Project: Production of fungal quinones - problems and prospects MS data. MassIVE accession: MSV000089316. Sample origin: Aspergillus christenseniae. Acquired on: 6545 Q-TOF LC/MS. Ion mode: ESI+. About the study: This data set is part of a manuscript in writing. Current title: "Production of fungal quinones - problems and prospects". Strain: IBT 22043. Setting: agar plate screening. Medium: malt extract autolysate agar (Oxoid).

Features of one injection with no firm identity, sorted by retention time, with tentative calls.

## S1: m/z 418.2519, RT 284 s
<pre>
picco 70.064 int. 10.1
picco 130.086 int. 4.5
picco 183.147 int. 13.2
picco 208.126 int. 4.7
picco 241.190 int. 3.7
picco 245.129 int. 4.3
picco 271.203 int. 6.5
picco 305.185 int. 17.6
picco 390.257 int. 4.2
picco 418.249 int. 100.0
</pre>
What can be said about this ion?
Small ions: 130.086 C6H12NO2+.

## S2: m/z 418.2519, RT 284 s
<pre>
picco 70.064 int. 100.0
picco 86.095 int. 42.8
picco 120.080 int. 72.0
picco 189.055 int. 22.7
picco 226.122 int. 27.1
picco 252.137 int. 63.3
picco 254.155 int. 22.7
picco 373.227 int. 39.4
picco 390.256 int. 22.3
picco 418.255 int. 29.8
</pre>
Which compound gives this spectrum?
Precursor loses CH3NO to 373.227. Small ions: 120.080 C8H10N+, 86.095 C5H12N+, 70.064 C4H8N+. Possible markers: 120.080 (phenylalanine immonium), 86.095 (leucine or isoleucine immonium), 70.064 (proline immonium).

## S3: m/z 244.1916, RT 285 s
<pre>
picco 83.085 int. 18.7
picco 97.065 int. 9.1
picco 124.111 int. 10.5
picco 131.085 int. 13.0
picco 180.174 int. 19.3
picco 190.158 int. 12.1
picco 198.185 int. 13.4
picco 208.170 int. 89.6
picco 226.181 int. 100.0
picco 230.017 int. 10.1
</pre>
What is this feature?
Ion formula C13H26NO3+; adduct and structure open. This scan alone may not settle the call.

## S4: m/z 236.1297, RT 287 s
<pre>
picco 41.038 int. 70.8 = C3H5+
picco 43.017 int. 37.1 = C2H3O+
picco 55.053 int. 89.8 = C4H7+
picco 57.032 int. 36.0
picco 83.048 int. 100.0 = C5H7O+
picco 96.080 int. 35.8 = C6H10N+
picco 110.058 int. 20.8
picco 124.075 int. 97.2 = C7H10NO+
picco 153.076 int. 24.0
picco 181.074 int. 33.8
</pre>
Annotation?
C13H18NO3+; most likely C13H17NO3 as [M+H]+. No structure assigned.

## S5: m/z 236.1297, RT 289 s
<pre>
picco 41.037 int. 48.5 = C3H5+
picco 54.032 int. 25.5
picco 55.016 int. 38.9
picco 55.053 int. 62.1 = C4H7+
picco 67.053 int. 94.3 = C5H7+
picco 77.038 int. 26.5 = C6H5+
picco 83.048 int. 64.5 = C5H7O+
picco 94.064 int. 89.0 = C6H8N+
picco 97.052 int. 24.9
picco 124.075 int. 100.0 = C7H10NO+
</pre>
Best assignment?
Ion formula probably C13H18NO3+.

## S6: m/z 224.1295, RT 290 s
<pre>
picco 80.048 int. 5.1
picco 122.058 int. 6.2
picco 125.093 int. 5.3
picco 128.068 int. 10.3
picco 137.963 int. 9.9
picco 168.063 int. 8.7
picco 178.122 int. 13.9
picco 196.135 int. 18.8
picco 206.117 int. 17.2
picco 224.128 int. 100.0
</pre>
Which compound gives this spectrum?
Ion formula probably C12H18NO3+.

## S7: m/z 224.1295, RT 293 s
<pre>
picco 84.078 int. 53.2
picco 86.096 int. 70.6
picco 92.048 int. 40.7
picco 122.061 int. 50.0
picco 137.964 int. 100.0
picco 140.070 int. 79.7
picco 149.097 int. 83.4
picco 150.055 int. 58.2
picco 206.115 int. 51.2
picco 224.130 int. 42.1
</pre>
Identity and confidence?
Ion formula probably C12H18NO3+.

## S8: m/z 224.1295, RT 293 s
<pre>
picco 41.038 int. 53.0 = C3H5+
picco 55.055 int. 35.3
picco 65.039 int. 82.2 = C5H5+
picco 68.996 int. 96.7 = C3HO2+
picco 69.068 int. 100.0 = C5H9+
picco 77.036 int. 36.7
picco 79.053 int. 44.0 = C6H7+
picco 80.049 int. 61.6 = C5H6N+
picco 83.012 int. 85.6 = C4H3O2+
picco 97.967 int. 43.7
</pre>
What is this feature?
Ion formula probably C12H18NO3+.

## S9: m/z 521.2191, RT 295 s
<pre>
picco 143.085 int. 46.8 = C11H11+
picco 159.116 int. 18.3 = C12H15+
picco 161.059 int. 40.0 = C10H9O2+
picco 171.079 int. 69.5 = C12H11O+
picco 173.096 int. 19.6
picco 189.054 int. 46.3 = C11H9O3+
picco 191.107 int. 38.7
picco 229.122 int. 24.7 = C15H17O2+
picco 241.085 int. 100.0 = C15H13O3+
picco 259.095 int. 28.5 = C15H15O4+
</pre>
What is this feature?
Ion formula probably C30H33O8+.

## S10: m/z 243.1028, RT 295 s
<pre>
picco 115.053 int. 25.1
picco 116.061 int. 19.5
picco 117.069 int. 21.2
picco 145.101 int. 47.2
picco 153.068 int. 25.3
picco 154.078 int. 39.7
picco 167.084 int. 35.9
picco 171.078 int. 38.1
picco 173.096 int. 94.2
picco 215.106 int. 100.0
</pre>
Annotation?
Ion formula probably C15H15O3+.

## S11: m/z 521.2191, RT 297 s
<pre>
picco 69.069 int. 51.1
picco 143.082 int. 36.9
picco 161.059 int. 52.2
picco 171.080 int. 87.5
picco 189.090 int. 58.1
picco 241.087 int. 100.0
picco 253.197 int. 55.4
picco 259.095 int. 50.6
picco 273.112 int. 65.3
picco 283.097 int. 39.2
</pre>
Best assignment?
Small ions: 69.069 C5H9+.

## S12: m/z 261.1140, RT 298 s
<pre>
picco 105.069 int. 13.4 = C8H9+
picco 117.069 int. 12.8 = C9H9+
picco 145.101 int. 24.6 = C11H13+
picco 147.043 int. 10.0 = C9H7O2+
picco 158.072 int. 11.6 = C11H10O+•
picco 169.100 int. 9.8 = C13H13+ loss of C2H4O4
picco 173.096 int. 17.8 = C12H13O+ loss of C3H4O3
picco 197.097 int. 12.5
picco 215.106 int. 100.0 = C14H15O2+ loss of CH2O2
picco 243.101 int. 42.9
</pre>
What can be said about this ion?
C15H17O4+; most likely C15H16O4 as [M+H]+. No structure assigned.

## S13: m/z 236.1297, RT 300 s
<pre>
picco 55.054 int. 27.8 = C4H7+
picco 65.037 int. 27.8 = C5H5+
picco 81.069 int. 30.4 = C6H9+
picco 110.058 int. 38.9 = C6H8NO+
picco 111.043 int. 86.9 = C6H7O2+
picco 123.044 int. 41.1
picco 138.054 int. 100.0 = C7H8NO2+ loss of C6H10O
picco 148.038 int. 40.0 = C8H6NO2+ loss of C5H12O
picco 190.124 int. 58.3
picco 236.128 int. 23.8 = C13H18NO3+ (precursor)
</pre>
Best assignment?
C13H18NO3+; most likely C13H17NO3 as [M+H]+. No structure assigned.
Chance of each structure for C13H17NO3 [M+H]+: CCC(C)CC1C(=O)OCc2ccc(C=O)n21, p=9%; 5-hydroxy-2-[(E)-3-oxooct-1-enyl]-1H-pyridin-4-one, CCCCCC(=O)C=Cc1cc(=O)c(O)c[nH]1, p=5%; something else, p=86%

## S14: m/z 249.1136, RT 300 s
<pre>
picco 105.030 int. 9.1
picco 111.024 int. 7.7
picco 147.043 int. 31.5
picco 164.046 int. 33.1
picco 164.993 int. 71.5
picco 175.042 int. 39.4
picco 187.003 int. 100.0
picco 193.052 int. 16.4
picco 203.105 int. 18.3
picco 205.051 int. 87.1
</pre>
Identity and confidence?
Ion formula probably C14H17O4+. Much of the strong signal is not assigned to this ion.

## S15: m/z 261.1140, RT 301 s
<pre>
picco 131.085 int. 10.2 = C10H11+
picco 143.085 int. 6.0 = C11H11+
picco 173.096 int. 35.6
picco 191.107 int. 7.9
picco 197.095 int. 5.6 = C14H13O+ loss of CH2O2 + H2O
picco 198.098 int. 5.9
picco 215.106 int. 30.1 = C14H15O2+ loss of CH2O2
picco 225.091 int. 6.2
picco 243.101 int. 69.2 = C15H15O3+ loss of H2O
picco 261.112 int. 100.0 = C15H17O4+ (precursor)
</pre>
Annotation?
C15H17O4+; most likely C15H16O4 as [M+H]+. No structure assigned. This scan alone may not settle the call.
